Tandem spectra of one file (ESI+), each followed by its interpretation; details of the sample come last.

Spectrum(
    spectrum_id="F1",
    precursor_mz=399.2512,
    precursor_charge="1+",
    ions=[(98.984, 16, "H4O4P+"), (101.060, 12, "C5H9O2+"), (101.096, 20, "C6H13O+"), (111.044, 22, "C6H7O2+"), (125.000, 9, "C2H6O4P+"), (129.054, 12, "C6H9O3+"), (143.010, 29, "C2H8O5P+"), (143.050, 2), (145.818, 2), (148.088, 2), (153.881, 2), (197.861, 2), (199.073, 100, "C6H16O5P+"), (213.055, 5), (243.099, 4, "C8H20O6P+ (C10H20O lost)"), (299.162, 13, "C12H28O6P+ (C6H12O lost)"), (308.184, 2), (319.871, 2), (337.309, 2)]
)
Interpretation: [M+H]+ of C18H39O7P; probably Tri(butoxyethyl)phosphate, CCCCOCCOP(=O)(OCCOCCCC)OCCOCCCC or a near isomer. Class: Organic phosphoric acids and derivatives. RT 7.8 min.
Ranked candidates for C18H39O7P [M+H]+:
- Tri(butoxyethyl)phosphate, CCCCOCCOP(=O)(OCCOCCCC)OCCOCCCC: 44%
- none of these: 56%

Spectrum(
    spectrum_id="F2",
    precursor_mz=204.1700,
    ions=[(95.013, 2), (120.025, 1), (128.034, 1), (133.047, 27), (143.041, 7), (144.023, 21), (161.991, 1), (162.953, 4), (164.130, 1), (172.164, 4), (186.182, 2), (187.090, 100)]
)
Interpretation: The ion is C9H22N3O2+. A better scan would help confirm this. Some main peaks are unassigned, so the spectrum may be mixed. RT 7.9 min.

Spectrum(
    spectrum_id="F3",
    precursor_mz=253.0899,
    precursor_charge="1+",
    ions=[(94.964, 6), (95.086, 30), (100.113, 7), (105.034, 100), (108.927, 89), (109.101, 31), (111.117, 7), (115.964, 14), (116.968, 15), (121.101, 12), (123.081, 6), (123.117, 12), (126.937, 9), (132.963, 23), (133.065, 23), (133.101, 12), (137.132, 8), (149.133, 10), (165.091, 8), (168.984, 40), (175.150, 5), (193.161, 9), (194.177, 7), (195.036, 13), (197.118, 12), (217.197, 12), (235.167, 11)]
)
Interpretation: By mass alone: 149.133 C11H17+, 133.101 C10H13+, 123.117 C9H15+, 123.081 C8H11O+, 121.101 C9H13+, 111.117 C8H15+, 109.101 C8H13+, 95.086 C7H11+. Formula: undetermined. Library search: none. RT 8.2 min.

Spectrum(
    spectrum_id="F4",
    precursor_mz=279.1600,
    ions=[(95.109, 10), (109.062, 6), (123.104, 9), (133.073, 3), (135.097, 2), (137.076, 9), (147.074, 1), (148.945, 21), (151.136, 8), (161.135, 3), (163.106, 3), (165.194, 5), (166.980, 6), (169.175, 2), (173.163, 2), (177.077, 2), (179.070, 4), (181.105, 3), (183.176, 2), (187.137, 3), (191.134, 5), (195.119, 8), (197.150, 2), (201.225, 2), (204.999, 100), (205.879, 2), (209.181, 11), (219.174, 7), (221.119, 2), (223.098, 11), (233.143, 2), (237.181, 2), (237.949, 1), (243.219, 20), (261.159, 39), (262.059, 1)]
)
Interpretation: The ion is C16H23O4+. A better scan would help confirm this. Some main peaks are unassigned, so the spectrum may be mixed. RT 8.3 min.

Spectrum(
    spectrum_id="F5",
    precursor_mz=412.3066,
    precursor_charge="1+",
    ions=[(93.070, 5, "C7H9+"), (93.119, 1), (95.086, 11, "C7H11+"), (100.112, 2, "C6H14N+"), (103.039, 3, "C4H7O3+"), (104.973, 1), (107.086, 4, "C8H11+"), (109.101, 9, "C8H13+"), (114.989, 1), (121.101, 13, "C9H13+"), (123.117, 3, "C9H15+"), (135.117, 8, "C10H15+"), (139.114, 1), (144.102, 11, "C7H14NO2+"), (145.049, 18, "C6H9O4+"), (149.096, 2, "C10H13O+"), (149.132, 3, "C11H17+"), (159.117, 1, "C12H15+"), (161.188, 1), (165.079, 1), (191.179, 11, "C14H23+"), (204.124, 1, "C9H18NO4+"), (209.190, 2, "C14H25O+"), (215.178, 2), (216.800, 1), (233.191, 2, "C16H25O+ (C7H17NO4 lost)"), (251.117, 1), (302.937, 1), (325.220, 1), (335.220, 1), (354.286, 1), (405.050, 1), (412.306, 100, "precursor")]
)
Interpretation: Best ion formula, uncertain: C23H42NO5+. RT 8.5 min.

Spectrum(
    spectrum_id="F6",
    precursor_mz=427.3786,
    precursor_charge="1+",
    ions=[(101.060, 66, "C5H9O2+"), (111.044, 100, "C6H7O2+"), (116.104, 4), (129.055, 45, "C6H9O3+"), (191.772, 4), (238.863, 4), (295.743, 4), (310.777, 4), (313.963, 4), (394.324, 4), (399.090, 4), (404.299, 4)]
)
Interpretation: Likely formula C26H50O4 ([M+H]+, ion C26H51O4+). Class: Fatty Acyls. RT 8.9 min.
Ranked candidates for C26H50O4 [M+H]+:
- bis(8-methylnonyl) hexanedioate, CC(C)CCCCCCCOC(=O)CCCCC(=O)OCCCCCCCC(C)C: 21%
- didecyl hexanedioate, CCCCCCCCCCOC(=O)CCCCC(=O)OCCCCCCCCCC: 8%
- bis(5-methyl-2-propan-2-ylhexyl) hexanedioate, CC(C)CCC(COC(=O)CCCCC(=O)OCC(CCC(C)C)C(C)C)C(C)C: 3%
- none of these: 68%

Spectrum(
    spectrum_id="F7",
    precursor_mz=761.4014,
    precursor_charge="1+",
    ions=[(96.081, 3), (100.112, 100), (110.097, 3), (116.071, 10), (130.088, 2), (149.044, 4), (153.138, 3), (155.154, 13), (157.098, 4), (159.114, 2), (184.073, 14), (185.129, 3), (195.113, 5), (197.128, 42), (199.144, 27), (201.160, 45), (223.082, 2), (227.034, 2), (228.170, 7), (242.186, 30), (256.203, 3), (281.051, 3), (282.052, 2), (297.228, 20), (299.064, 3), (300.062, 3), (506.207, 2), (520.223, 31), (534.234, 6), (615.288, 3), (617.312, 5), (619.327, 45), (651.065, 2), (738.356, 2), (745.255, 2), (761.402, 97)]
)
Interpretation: By mass alone: 155.154 C9H19N2+, 116.071 C5H10NO2+, 100.112 C6H14N+. Formula: undetermined. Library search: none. RT 9.2 min.

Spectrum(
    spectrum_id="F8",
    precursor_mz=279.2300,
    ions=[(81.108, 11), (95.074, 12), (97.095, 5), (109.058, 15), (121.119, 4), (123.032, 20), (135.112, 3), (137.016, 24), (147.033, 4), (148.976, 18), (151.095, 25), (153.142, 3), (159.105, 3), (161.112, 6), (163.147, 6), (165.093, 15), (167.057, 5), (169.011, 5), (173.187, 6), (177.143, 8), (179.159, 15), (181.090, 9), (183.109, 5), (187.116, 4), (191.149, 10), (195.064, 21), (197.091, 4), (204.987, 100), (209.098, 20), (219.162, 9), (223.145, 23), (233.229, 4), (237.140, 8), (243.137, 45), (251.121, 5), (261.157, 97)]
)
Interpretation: The ion is C18H31O2+. A better scan would help confirm this. Some main peaks are unassigned, so the spectrum may be mixed. RT 9.3 min.

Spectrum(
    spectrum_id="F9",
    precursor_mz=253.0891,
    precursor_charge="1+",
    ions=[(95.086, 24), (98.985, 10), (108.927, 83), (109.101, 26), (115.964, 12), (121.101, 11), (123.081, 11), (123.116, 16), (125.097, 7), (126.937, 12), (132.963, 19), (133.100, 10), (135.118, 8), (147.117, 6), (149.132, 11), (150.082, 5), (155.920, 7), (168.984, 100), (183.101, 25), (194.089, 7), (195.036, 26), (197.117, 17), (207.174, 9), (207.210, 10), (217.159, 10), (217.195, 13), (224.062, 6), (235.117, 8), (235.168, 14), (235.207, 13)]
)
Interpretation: By mass alone: 149.132 C11H17+, 147.117 C11H15+, 135.118 C10H15+, 125.097 C8H13O+, 123.116 C9H15+, 123.081 C8H11O+, 121.101 C9H13+, 109.101 C8H13+, 95.086 C7H11+. Formula: undetermined. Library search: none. RT 9.3 min.

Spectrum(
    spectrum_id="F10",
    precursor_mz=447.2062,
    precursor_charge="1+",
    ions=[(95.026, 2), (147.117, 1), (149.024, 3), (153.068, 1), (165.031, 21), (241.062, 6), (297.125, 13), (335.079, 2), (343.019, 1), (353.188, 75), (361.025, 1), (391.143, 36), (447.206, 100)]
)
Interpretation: Neutral losses: C4H8 to 391.143. Formula candidates: C21H37O6P2+, score 0.29. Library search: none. RT 9.6 min.

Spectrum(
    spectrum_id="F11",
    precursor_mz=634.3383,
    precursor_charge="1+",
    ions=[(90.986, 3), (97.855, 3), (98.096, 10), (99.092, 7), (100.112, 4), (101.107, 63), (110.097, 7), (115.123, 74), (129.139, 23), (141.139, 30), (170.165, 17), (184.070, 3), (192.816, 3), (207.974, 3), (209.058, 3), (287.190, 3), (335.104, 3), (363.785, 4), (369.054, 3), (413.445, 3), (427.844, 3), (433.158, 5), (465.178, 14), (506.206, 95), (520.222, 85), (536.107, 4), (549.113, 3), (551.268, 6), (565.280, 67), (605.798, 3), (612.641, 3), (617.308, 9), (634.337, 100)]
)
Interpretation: By mass alone: 170.165 C9H20N3+, 141.139 C8H17N2+, 129.139 C7H17N2+, 115.123 C6H15N2+, 110.097 C7H12N+, 101.107 C5H13N2+, 99.092 C5H11N2+, 98.096 C6H12N+. Formula candidates: C38H44N5O4+, score 0.18. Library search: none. RT 9.7 min.

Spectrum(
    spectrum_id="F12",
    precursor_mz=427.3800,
    ions=[(101.060, 57, "C5H9O2+"), (111.044, 100, "C6H7O2+"), (129.055, 76, "C6H9O3+"), (132.823, 4), (147.066, 10, "C6H11O4+"), (209.890, 3), (269.210, 12), (313.890, 4), (322.383, 4), (409.029, 5)]
)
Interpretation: Likely formula C26H50O4 ([M+H]+, ion C26H51O4+). Class: Fatty Acyls. RT 10.0 min.
Ranked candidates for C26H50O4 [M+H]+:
- bis(8-methylnonyl) hexanedioate, CC(C)CCCCCCCOC(=O)CCCCC(=O)OCCCCCCCC(C)C: 21%
- didecyl hexanedioate, CCCCCCCCCCOC(=O)CCCCC(=O)OCCCCCCCCCC: 8%
- bis(5-methyl-2-propan-2-ylhexyl) hexanedioate, CC(C)CCC(COC(=O)CCCCC(=O)OCC(CCC(C)C)C(C)C)C(C)C: 3%
- none of these: 68%

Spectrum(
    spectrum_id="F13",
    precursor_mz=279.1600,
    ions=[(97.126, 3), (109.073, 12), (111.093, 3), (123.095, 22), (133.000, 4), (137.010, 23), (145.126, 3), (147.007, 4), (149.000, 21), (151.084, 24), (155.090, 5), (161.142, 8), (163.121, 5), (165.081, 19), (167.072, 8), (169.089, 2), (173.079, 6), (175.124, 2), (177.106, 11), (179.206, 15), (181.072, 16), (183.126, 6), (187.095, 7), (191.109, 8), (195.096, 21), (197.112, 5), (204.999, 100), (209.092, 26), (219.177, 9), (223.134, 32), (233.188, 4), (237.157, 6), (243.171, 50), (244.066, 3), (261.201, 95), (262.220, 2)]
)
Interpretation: The ion is C16H23O4+. A better scan would help confirm this. Some main peaks are unassigned, so the spectrum may be mixed. RT 10.4 min.

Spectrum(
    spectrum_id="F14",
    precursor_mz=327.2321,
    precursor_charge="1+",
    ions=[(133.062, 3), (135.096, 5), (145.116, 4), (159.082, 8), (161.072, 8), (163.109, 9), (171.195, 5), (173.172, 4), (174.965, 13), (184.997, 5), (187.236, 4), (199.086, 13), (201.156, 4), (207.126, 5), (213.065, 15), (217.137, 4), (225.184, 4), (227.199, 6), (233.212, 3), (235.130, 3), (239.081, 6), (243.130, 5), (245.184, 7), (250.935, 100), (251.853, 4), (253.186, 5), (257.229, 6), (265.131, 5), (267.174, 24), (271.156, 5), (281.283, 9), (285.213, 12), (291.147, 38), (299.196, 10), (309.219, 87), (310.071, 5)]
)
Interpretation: Best ion formula, uncertain: C22H31O2+. Some main peaks are unassigned, so the spectrum may be mixed. RT 10.8 min.

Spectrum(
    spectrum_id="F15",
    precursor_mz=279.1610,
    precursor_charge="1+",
    ions=[(95.086, 14, "C7H11+ (C9H12O4 lost)"), (99.081, 3), (100.107, 2), (107.086, 3), (109.101, 13, "C8H13+ (C8H10O4 lost)"), (119.086, 4, "C9H11+ (C7H12O4 lost)"), (121.101, 6, "C9H13+ (C7H10O4 lost)"), (123.082, 3), (123.117, 7, "C9H15+ (C7H8O4 lost)"), (127.112, 3), (135.117, 5, "C10H15+ (C6H8O4 lost)"), (137.095, 5), (137.133, 5, "C10H17+ (C6H6O4 lost)"), (137.955, 2), (147.117, 6, "C11H15+ (C5H8O4 lost)"), (149.023, 100, "C8H5O3+ (C8H18O lost)"), (149.133, 4), (159.080, 2), (173.133, 6, "C13H17+ (C3H6O4 lost)"), (201.045, 5), (203.182, 3), (205.160, 6), (219.216, 2), (261.221, 10)]
)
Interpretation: Likely formula C16H22O4 ([M+H]+, ion C16H23O4+). Class: Benzene and substituted derivatives. RT 11.6 min.
Ranked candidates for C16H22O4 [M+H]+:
- Dibutyl phthalate, CCCCOC(=O)c1ccccc1C(=O)OCCCC: 20%
- Diisobutyl phthalate, CC(C)COC(=O)c1ccccc1C(=O)OCC(C)C: 11%
- MEHP, CCCCC(CC)COC(=O)c1ccccc1C(=O)O: 6%
- Octyl hydrogen phthalate, CCCCCCCCOC(=O)c1ccccc1C(=O)O: 4%
- none of these: 59%

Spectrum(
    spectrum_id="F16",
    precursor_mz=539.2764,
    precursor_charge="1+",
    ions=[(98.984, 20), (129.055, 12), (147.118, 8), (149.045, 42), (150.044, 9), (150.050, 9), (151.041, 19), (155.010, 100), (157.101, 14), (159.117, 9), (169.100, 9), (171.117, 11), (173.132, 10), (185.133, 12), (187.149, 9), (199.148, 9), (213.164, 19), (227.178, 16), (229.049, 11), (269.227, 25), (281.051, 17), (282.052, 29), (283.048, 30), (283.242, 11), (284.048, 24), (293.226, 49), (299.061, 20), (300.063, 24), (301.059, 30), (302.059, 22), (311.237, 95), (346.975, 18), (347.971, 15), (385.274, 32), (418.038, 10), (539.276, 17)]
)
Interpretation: By mass alone: 173.132 C13H17+, 171.117 C13H15+, 159.117 C12H15+, 157.101 C12H13+, 147.118 C11H15+, 129.055 C6H9O3+. Formula: undetermined. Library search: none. RT 12.0 min.

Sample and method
Organism or sample type: Mus musculus
Mass spectrometer: LTQ Orbitrap Velos
Sample: method: lipidomics LC-MS/MS positive mode, LTQ Orbitrap Velos; time: 7 days; material: lung
Study: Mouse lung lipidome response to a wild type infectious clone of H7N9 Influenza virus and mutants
Tags: omics, lipidomics, H7N9
MassIVE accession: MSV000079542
